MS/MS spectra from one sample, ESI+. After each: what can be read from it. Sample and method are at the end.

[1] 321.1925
128.1092 3
145.0275 9 C9H5O2+
149.0607 3 C9H9O2+
177.0547 67 C10H9O3+
282.0832 3
314.0774 3
321.1920 100 C16H25N4O3+ precursor
Best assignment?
Tentative composition C16H25N4O3+. Likely class: Cinnamic acids and derivatives. Observed at 1.9 min.
Ranked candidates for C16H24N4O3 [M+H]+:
11% COc1cc(C=CC(=O)NCCCCCNC(=N)N)ccc1O (in silico)
4% CNCCCCN=C(N)NC(=O)C=Cc1ccc(O)c(OC)c1
85% not listed

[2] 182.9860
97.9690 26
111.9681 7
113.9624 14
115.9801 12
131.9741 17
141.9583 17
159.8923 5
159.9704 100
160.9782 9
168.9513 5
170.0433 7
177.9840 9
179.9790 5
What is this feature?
Reads as inorganic or metal-containing ion. Observed at 2.1 min.

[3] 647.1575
129.0555 4 C6H9O3+
211.0775 4
238.2002 5
248.9691 4
312.0674 5
337.1023 9
355.0760 4
374.0461 4
381.0192 4 C17H10NaO9+
407.0734 4 C20H16NaO8+
409.3399 5
471.0564 7 C20H16NaO12+
479.1026 4
483.0558 5 C21H16NaO12+
487.1145 5
509.1253 8
527.1169 13
539.1096 6
550.1149 5
557.0546 4
557.1284 7
611.1379 6
612.1636 8
629.1455 25 C28H30NaO15+
630.1527 10
644.6397 7
645.1727 5
647.1555 100 C28H32NaO16+ precursor
What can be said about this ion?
[M+Na]+ of C28H32O16; a weak lead is COc1ccc(-c2cc(=O)c3c(O)c(C4OC(CO)C(O)C(O)C4O)c(O)c(C4OC(CO)C(O)C(O)C4O)c3o2)cc1O or something close to it. Observed at 1.9 min.
Ranked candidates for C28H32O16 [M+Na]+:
16% 3,8-Di-C-glucopyranosyldiosmetin, COc1ccc(-c2oc3c(C4OC(CO)C(O)C(O)C4O)c(O)cc(O)c3c(=O)c2C2OC(CO)C(O)C(O)C2O)cc1O
12% COc1ccc(-c2cc(=O)c3c(O)c(C4OC(CO)C(O)C(O)C4O)c(O)c(C4OC(CO)C(O)C(O)C4O)c3o2)cc1O
6% COc1cc(-c2cc(=O)c3c(O)c(C4OC(CO)C(O)C(O)C4O)c(O)c(C4OC(CO)C(O)C(O)C4O)c3o2)ccc1O
4% COc1cc(-c2cc(=O)c3c(O)c(C4OC(CO)C(O)C(O)C4O)c(O)c(C4OCC(O)C(O)C4O)c3o2)cc(OC)c1O
62% not listed

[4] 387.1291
119.0508 13
147.0453 17 C9H7O2+
175.0377 28 C10H7O3+
207.0651 100 C11H11O4+
208.0668 11
369.1180 15 C17H21O9+
What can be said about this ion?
Likely Sinapoylhexoside, COc1cc(C=CC(=O)OC2OC(CO)C(O)C(O)C2O)cc(OC)c1O or a close isomer (C17H22O10, [M+H]+). Likely class: Cinnamic acids and derivatives. Observed at 2.0 min.
Ranked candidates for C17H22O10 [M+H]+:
11% COc1cc(C=CC(=O)OCC2OC(O)C(O)C(O)C2O)cc(OC)c1O
10% Sinapoylhexoside, COc1cc(C=CC(=O)OC2OC(CO)C(O)C(O)C2O)cc(OC)c1O
79% not listed

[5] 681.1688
182.0803 12
207.0667 18 C11H11O4+
307.0649 15 C11H15O10+
325.0334 10 C17H9O7+
325.0764 26 C11H17O11+
337.0674 18 C19H13O6+
337.1014 10
349.0675 10 C20H13O6+
351.0006 9
355.0849 16 C12H19O12+
361.1109 15 C15H21O10+
379.0807 48 C21H15O7+
391.0827 12 C22H15O7+
403.0743 10 C12H19O15+
409.0992 10 C15H21O13+
421.0859 11
457.1118 21 C23H21O10+
495.0860 15
543.1169 10
544.1155 12
561.1222 14 C26H25O14+
585.1172 9
615.1360 13 C29H27O15+
627.1393 16
645.1524 17
663.1517 39 C30H31O17+
664.1609 22
681.1665 100 C30H33O18+ precursor
What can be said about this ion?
Tentative composition C30H33O18+. Observed at 2.2 min.

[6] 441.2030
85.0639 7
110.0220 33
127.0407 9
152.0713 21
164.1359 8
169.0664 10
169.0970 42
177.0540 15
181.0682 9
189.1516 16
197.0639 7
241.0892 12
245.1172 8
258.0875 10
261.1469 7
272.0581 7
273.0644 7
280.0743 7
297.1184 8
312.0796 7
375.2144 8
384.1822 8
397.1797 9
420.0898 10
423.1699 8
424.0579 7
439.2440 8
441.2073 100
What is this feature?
Small ions: 152.0713 C8H10NO2+. No formula scored well. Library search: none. Observed at 2.1 min.

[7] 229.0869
105.0335 1 C7H5O+
115.9996 3
123.1172 1
128.0557 1
131.0485 2 C9H7O+
145.0634 1 C10H9O+
147.0786 1
155.0701 1
159.0439 5 C10H7O2+
170.9626 1
173.0592 1 C11H9O2+
175.0390 12 C10H7O3+
176.0413 1
181.9522 1
183.0871 2
186.9565 4
187.0046 1
187.0396 6 C11H7O3+
187.0738 2 C12H11O2+
187.9587 1
188.0474 1
191.0197 2
197.0957 1
201.0549 2 C12H9O3+
204.9615 2
211.0822 2
211.1444 2
229.0865 100 C14H13O3+ precursor
What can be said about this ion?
Tentative composition C14H13O3+. Likely class: Coumarins and derivatives. Observed at 2.0 min.
Ranked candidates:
10% Marmesin, CC(C)(O)C1Cc2cc3ccc(=O)oc3cc2O1 as [M+H-H2O]+
6% columbianetin, CC(C)(O)C1Cc2c(ccc3ccc(=O)oc23)O1 as [M+H-H2O]+
5% angenomalin, C=C(C)C1Cc2c(ccc3ccc(=O)oc23)O1 as [M+H]+
4% 2-prop-1-en-2-yl-2,3-dihydrofuro[2,3-g]chromen-6-one, C=C(C)C1Cc2cc3oc(=O)ccc3cc2O1 as [M+H]+
75% not listed

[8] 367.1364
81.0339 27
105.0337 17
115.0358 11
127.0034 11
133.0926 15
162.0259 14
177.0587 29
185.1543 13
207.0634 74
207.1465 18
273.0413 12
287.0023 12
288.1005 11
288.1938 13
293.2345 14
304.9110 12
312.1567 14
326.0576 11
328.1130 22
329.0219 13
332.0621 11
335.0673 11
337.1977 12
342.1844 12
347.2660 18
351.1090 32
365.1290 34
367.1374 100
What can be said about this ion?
Tentative composition C16H24NaO8+. A better scan would help confirm this. Observed at 1.9 min.

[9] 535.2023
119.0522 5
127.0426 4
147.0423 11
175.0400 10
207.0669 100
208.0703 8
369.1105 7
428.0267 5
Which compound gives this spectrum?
Ion formula C23H35O14+; adduct and structure open. A better scan would help confirm this. Observed at 2.0 min.

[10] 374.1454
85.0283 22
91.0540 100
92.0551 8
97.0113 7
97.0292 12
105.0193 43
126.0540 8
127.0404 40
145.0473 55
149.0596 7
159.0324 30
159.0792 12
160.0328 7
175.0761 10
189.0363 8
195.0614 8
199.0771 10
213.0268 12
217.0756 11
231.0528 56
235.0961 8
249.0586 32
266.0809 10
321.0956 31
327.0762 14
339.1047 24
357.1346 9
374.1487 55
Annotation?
Small ions: 97.0292 C5H5O2+, 91.0540 C7H7+, 85.0283 C4H5O2+. Often a marker: 91.0540 (benzyl or tropylium); isomers are possible. No formula scored well. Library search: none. Observed at 2.2 min.

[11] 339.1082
82.0367 5
85.0296 7 C4H5O2+
91.0554 79 C7H7+
105.0199 4
109.0296 24 C6H5O2+
110.0326 7
111.0053 4
115.0522 5
119.0895 4
127.0400 58 C6H7O3+
128.0340 7
153.0739 6
177.0523 5
229.0864 5 C14H13O3+
231.0513 25 C9H11O7+
232.0549 4
321.0979 10 C16H17O7+
323.1013 4
337.1054 100
What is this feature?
Tentative composition C16H19O8+. A better scan would help confirm this. Observed at 2.2 min.

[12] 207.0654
117.0487 10
119.0408 5
127.0399 6 C6H7O3+
129.0576 7
132.0455 7
136.0509 4
147.0450 27 C9H7O2+
149.0298 7
164.0521 6
171.0998 13
175.0398 29 C10H7O3+
176.0392 12
179.0710 24 C10H11O3+
189.0653 5
201.9211 4
207.0657 100 C11H11O4+ precursor
Identity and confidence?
Ion C11H11O4+, likely [M+H]+ of C11H10O4; structure open. Observed at 2.0 min.

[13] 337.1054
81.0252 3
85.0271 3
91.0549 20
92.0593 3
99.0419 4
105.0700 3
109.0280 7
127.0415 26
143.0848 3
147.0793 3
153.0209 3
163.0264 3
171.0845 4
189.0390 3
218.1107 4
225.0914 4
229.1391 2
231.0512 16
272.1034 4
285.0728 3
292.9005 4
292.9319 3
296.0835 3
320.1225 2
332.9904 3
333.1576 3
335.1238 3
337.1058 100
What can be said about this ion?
Ion formula C18H18NaO5+; adduct and structure open. Another ion of the same compound would help confirm this. Observed at 2.1 min.

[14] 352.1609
85.0265 17
87.0076 16 C3H3O3+
105.0176 41 C3H5O4+
106.0232 11
109.0291 13 C6H5O2+
127.0389 42 C6H7O3+
133.0710 10
145.0497 98 C6H9O4+
147.0305 19
177.0343 12
177.0609 9
177.0890 12
201.0605 11 C5H13O8+
202.1675 10
212.0293 9
213.0383 13
231.0516 100
249.0597 88 C9H13O8+
250.0608 10
266.0970 15
289.0562 11
292.0658 12
317.1182 9
319.0595 26
328.0626 66
329.0573 15
337.0400 9
352.1618 22 C14H26NO9+ precursor
Identity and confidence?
Tentative composition C14H26NO9+. Observed at 2.0 min.

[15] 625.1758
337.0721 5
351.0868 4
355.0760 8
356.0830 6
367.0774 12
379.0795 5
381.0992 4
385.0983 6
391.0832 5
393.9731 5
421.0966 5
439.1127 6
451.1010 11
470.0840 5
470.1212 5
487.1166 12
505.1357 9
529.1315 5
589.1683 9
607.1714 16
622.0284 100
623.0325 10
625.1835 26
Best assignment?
Ion formula C28H33O16+; adduct and structure open. A better scan would help confirm this. Some main peaks are unassigned, so the spectrum may be mixed. Observed at 2.0 min.

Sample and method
Organism: Citrus sinensis
Instrument: maXis 4G
Preparation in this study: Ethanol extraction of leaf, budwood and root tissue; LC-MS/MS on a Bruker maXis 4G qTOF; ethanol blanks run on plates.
This injection: health: Sick; genotype: rootstock 897 (Cleo x Flying Dragon Trifoliate); extract: ethanol; setting: orchard grove; disease rating: 4; material: Leaf; strain: Ruby Red scion
Dataset: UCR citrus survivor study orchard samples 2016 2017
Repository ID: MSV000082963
